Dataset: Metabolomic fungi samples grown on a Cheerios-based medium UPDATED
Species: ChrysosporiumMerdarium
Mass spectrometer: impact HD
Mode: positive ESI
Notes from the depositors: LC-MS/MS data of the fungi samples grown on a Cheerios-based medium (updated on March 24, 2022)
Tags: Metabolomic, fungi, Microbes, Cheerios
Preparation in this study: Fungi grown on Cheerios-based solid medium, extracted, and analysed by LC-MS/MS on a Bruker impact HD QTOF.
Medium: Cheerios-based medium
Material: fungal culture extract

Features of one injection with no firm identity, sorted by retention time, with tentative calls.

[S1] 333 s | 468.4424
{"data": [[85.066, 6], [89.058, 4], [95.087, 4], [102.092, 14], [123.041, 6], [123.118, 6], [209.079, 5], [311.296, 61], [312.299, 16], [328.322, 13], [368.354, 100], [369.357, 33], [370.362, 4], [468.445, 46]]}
[M+H]+ of C29H57NO3; a weak lead is CCCCCCCCCCCCCCCCCC(=O)OCCN1C(C)(C)CC(O)CC1(C)C or something close to it. Estimated probability 0.60.
Fragment ions: 85.066 C5H9O+; 95.087 C7H11+; 102.092 C5H12NO+; 123.118 C9H15+; 311.296 C20H39O2+; 328.322 C20H42NO2+; 368.354 C23H46NO2+; 468.445 C29H58NO3+ (precursor)
Candidates for C29H57NO3 [M+H]+, with the chance of each: CCCCCCCCCCCCCCCCCC(=O)OCCN1C(C)(C)CC(O)CC1(C)C, p=0.60; something else, p=0.40

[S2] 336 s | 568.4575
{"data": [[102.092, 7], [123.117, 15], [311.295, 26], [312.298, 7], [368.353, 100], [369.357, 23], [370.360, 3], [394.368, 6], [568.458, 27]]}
Likely formula C33H61NO6 ([M+H]+, ion C33H62NO6+). Estimated probability 0.85.
Fragment ions: 102.092 C5H12NO+; 123.117 C9H15+; 311.295 C20H39O2+; 368.353 C23H46NO2+; 394.368 C25H48NO2+; 568.458 C33H62NO6+ (precursor)
Candidates for C33H61NO6 [M+H]+, with the chance of each: CCCCCCCCCCCCCCCCCC(=O)OCCN1C(C)(C)CC(OC(=O)CCC(=O)O)CC1(C)C (in silico), p=0.21; something else, p=0.79

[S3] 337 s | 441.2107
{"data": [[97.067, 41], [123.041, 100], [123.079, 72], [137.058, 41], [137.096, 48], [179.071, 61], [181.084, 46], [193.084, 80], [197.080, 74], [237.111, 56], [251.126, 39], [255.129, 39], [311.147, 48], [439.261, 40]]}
No confident match or formula.

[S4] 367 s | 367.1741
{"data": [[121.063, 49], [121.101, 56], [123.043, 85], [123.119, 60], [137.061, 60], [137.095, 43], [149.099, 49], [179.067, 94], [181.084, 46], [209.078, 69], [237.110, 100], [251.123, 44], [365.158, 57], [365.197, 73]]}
Best ion formula, uncertain: C19H27O7+. This scan alone may not settle the call.

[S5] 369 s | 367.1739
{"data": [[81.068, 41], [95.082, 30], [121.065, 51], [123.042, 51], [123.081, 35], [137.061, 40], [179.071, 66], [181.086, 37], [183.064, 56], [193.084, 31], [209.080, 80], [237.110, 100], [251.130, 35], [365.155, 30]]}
Best ion formula, uncertain: C19H27O7+. This scan alone may not settle the call.

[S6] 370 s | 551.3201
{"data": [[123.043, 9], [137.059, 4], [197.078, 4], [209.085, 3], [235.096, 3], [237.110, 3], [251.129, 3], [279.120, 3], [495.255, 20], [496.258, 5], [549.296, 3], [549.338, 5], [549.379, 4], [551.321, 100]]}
Unknown.

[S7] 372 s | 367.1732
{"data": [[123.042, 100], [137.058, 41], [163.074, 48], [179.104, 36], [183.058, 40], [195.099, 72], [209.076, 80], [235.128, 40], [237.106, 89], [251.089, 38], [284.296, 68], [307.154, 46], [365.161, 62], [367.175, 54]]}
Best ion formula, uncertain: C19H27O7+. This scan alone may not settle the call. Much of the strong signal is not assigned to this ion.

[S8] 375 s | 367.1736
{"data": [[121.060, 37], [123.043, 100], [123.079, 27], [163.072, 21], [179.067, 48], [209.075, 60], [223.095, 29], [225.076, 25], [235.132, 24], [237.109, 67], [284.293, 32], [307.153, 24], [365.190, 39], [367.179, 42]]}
Best ion formula, uncertain: C19H27O7+. This scan alone may not settle the call.

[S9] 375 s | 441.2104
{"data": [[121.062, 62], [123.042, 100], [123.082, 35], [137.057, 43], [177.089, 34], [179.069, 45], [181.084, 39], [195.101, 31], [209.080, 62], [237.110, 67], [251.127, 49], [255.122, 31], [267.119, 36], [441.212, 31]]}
Likely formula C20H34O9 ([M+Na]+, ion C20H34NaO9+). This scan alone may not settle the call. Estimated probability 0.81.
Fragment ions: 121.062 C6H10NaO+; 177.089 C9H14NaO2+; 179.069 C8H12NaO3+; 181.084 C8H14NaO3+; 237.110 C11H18NaO4+; 267.119 C12H20NaO5+; 441.212 C20H34NaO9+ (precursor)

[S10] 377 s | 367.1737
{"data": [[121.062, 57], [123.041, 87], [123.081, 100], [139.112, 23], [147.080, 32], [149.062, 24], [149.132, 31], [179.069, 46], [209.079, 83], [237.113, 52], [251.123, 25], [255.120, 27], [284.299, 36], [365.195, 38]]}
Best ion formula, uncertain: C19H27O7+. This scan alone may not settle the call.

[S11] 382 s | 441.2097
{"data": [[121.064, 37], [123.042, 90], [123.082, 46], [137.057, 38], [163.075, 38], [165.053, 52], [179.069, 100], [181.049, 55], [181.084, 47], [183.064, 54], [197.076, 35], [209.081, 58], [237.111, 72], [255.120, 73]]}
Likely formula C20H34O9 ([M+Na]+, ion C20H34NaO9+). This scan alone may not settle the call. Estimated probability 0.79.
Fragment ions: 121.064 C8H9O+; 123.082 C8H11O+; 163.075 C10H11O2+; 165.053 C7H10NaO3+; 179.069 C8H12NaO3+; 181.049 C9H9O4+; 181.084 C8H14NaO3+; 183.064 C7H12NaO4+; 237.111 C11H18NaO4+; 255.120 C11H20NaO5+

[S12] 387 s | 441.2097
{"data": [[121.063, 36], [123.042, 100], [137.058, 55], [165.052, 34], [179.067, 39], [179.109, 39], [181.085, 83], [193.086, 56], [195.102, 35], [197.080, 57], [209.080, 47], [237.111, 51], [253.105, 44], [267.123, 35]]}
Likely formula C20H34O9 ([M+Na]+, ion C20H34NaO9+). This scan alone may not settle the call. Estimated probability 0.80.
Fragment ions: 121.063 C6H10NaO+; 165.052 C7H10NaO3+; 179.067 C8H12NaO3+; 181.085 C8H14NaO3+; 193.086 C11H13O3+; 195.102 C11H15O3+; 237.111 C11H18NaO4+; 253.105 C11H18NaO5+; 267.123 C14H19O5+

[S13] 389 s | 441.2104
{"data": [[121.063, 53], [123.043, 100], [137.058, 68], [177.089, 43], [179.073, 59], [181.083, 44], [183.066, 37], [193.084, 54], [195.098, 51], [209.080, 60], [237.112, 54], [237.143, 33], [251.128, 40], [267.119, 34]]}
Likely formula C20H34O9 ([M+Na]+, ion C20H34NaO9+). This scan alone may not settle the call. Estimated probability 0.81.
Fragment ions: 121.063 C6H10NaO+; 177.089 C9H14NaO2+; 181.083 C8H14NaO3+; 183.066 C9H11O4+; 193.084 C9H14NaO3+; 251.128 C14H19O4+

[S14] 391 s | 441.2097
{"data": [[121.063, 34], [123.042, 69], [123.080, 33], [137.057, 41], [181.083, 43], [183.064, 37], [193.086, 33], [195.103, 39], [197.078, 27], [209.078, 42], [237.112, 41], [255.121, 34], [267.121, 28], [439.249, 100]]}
Likely formula C20H34O9 ([M+Na]+, ion C20H34NaO9+). This scan alone may not settle the call. Estimated probability 0.77.
Fragment ions: 121.063 C6H10NaO+; 123.080 C8H11O+; 181.083 C8H14NaO3+; 183.064 C7H12NaO4+; 193.086 C11H13O3+; 195.103 C11H15O3+; 237.112 C13H17O4+; 255.121 C11H20NaO5+; 267.121 C12H20NaO5+

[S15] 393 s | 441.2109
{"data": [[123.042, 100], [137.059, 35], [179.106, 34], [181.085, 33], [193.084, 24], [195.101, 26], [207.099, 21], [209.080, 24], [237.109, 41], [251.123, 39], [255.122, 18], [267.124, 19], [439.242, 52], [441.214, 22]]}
Likely formula C20H34O9 ([M+Na]+, ion C20H34NaO9+). This scan alone may not settle the call. Estimated probability 0.79.
Fragment ions: 179.106 C9H16NaO2+; 181.085 C8H14NaO3+; 193.084 C9H14NaO3+; 195.101 C11H15O3+; 207.099 C10H16NaO3+; 237.109 C11H18NaO4+; 267.124 C14H19O5+; 441.214 C20H34NaO9+ (precursor)

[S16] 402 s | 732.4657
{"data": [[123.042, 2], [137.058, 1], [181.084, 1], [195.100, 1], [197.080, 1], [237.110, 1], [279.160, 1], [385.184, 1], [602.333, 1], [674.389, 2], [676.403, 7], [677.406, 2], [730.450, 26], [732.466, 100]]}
Losses from the precursor: C4H8 to 676.403. Formula candidates: C39H67NNaO10+ (91% of fragment height).

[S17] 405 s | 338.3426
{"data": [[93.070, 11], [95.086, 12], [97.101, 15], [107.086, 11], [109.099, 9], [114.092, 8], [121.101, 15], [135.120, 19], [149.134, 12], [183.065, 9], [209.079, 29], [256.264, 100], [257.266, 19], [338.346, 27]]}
Likely formula C22H43NO ([M+H]+, ion C22H44NO+). Likely class: Fatty Acyls. Estimated probability 0.78.
Fragment ions: 93.070 C7H9+; 95.086 C7H11+; 97.101 C7H13+; 107.086 C8H11+; 114.092 C6H12NO+; 121.101 C9H13+; 149.134 C11H17+; 256.264 C16H34NO+ loss of C6H10; 338.346 C22H44NO+ (precursor)
Candidates for C22H43NO [M+H]+, with the chance of each: N-cyclohexylhexadecanamide, CCCCCCCCCCCCCCCC(=O)NC1CCCCC1, p=0.41; something else, p=0.59

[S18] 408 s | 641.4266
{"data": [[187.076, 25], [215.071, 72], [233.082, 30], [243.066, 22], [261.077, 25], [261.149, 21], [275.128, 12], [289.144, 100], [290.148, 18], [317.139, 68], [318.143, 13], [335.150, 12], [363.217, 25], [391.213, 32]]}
Likely formula C35H60O10 ([M+H]+, ion C35H61O10+). This ion alone may not settle the call. Estimated probability 0.72.
Fragment ions: 187.076 C12H11O2+; 215.071 C13H11O3+; 233.082 C13H13O4+; 243.066 C14H11O4+; 261.077 C14H13O5+; 261.149 C16H21O3+; 275.128 C16H19O4+; 289.144 C17H21O4+; 317.139 C18H21O5+; 335.150 C18H23O6+; 363.217 C21H31O5+

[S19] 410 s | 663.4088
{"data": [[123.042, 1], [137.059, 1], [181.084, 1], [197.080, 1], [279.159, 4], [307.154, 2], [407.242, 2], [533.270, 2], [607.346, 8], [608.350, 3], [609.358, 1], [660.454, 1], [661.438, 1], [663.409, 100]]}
Likely formula C35H60O10 ([M+Na]+, ion C35H60NaO10+). Estimated probability 0.76.
Fragment ions: 181.084 C8H14NaO3+; 197.080 C8H14NaO4+; 607.346 C31H52NaO10+ loss of C4H8; 663.409 C35H60NaO10+ (precursor)

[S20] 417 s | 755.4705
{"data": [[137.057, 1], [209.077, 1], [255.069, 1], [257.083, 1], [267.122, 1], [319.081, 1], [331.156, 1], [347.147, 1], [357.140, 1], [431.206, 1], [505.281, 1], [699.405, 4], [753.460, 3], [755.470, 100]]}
Losses from the precursor: C4H8 to 699.405.

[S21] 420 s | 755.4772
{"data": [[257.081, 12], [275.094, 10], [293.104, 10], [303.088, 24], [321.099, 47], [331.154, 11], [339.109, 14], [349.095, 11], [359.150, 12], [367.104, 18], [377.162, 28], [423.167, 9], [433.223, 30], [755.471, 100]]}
Formula candidates: C44H67O10+ (92% of fragment height).

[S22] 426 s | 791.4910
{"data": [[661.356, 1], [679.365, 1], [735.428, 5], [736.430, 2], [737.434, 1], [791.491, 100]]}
Best ion formula, uncertain: C42H72NaO12+. This scan alone may not settle the call. Estimated probability 0.69.
Fragment ions: 661.356 C34H54NaO11+; 679.365 C34H56NaO12+; 735.428 C38H64NaO12+ loss of C4H8; 791.491 C42H72NaO12+ (precursor)

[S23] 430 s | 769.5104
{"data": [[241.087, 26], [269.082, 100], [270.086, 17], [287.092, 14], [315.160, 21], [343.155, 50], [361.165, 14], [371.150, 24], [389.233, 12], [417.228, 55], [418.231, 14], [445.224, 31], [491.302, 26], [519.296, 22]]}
Best ion formula, uncertain: C42H73O12+. This ion alone may not settle the call. Estimated probability 0.62.
Fragment ions: 241.087 C15H13O3+; 269.082 C16H13O4+; 287.092 C16H15O5+; 315.160 C19H23O4+; 343.155 C20H23O5+; 361.165 C20H25O6+; 371.150 C21H23O6+; 389.233 C23H33O5+; 417.228 C24H33O6+; 491.302 C28H43O7+

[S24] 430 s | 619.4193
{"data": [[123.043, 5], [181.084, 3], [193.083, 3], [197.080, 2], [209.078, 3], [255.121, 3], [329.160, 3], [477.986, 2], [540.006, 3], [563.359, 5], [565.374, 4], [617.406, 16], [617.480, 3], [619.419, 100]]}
Losses from the precursor: C4H8 to 563.359. Formula candidates: C34H60NaO8+ (82% of fragment height).

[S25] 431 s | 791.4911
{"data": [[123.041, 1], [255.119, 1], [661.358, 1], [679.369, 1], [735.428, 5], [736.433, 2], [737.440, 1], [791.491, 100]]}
Best ion formula, uncertain: C42H72NaO12+. This scan alone may not settle the call. Estimated probability 0.75.
Fragment ions: 255.119 C11H20NaO5+; 661.358 C34H54NaO11+; 679.369 C34H56NaO12+; 735.428 C38H64NaO12+ loss of C4H8; 791.491 C42H72NaO12+ (precursor)

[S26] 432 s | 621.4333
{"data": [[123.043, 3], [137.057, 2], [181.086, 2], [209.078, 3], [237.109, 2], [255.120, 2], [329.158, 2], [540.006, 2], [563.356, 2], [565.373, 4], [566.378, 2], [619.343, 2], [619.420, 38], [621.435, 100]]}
Losses from the precursor: C4H8 to 565.373. Formula candidates: C34H62NaO8+ (88% of fragment height).

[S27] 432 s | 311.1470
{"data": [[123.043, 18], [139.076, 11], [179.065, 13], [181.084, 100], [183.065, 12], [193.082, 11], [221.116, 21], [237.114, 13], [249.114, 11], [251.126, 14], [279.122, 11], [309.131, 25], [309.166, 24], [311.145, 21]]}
Best ion formula, uncertain: C14H24NaO6+. Estimated probability 0.55.
Fragment ions: 139.076 C8H11O2+; 181.084 C8H14NaO3+; 221.116 C11H18NaO3+ loss of C3H6O3; 237.114 C13H17O4+ loss of CH7NaO2; 251.126 C12H20NaO4+ loss of C2H4O2; 279.122 C13H20NaO5+ loss of CH4O; 311.145 C14H24NaO6+ (precursor)

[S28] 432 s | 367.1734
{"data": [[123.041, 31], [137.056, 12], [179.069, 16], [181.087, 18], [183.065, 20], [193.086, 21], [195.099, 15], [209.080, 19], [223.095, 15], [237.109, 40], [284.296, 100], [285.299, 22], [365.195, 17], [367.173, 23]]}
Best ion formula, uncertain: C17H28NaO7+. The call may need more than this one scan. Estimated probability 0.69.
Fragment ions: 179.069 C8H12NaO3+; 181.087 C10H13O3+; 183.065 C9H11O4+; 193.086 C11H13O3+; 195.099 C9H16NaO3+; 223.095 C10H16NaO4+; 237.109 C11H18NaO4+; 367.173 C17H28NaO7+ (precursor)

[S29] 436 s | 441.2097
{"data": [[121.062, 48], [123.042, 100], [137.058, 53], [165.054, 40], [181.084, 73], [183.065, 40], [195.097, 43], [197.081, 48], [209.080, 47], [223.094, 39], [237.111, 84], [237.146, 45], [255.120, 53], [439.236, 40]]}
Likely formula C20H34O9 ([M+Na]+, ion C20H34NaO9+). This scan alone may not settle the call. Estimated probability 0.80.
Fragment ions: 121.062 C6H10NaO+; 165.054 C7H10NaO3+; 181.084 C8H14NaO3+; 183.065 C9H11O4+; 197.081 C10H13O4+; 223.094 C10H16NaO4+; 237.146 C12H22NaO3+; 255.120 C11H20NaO5+
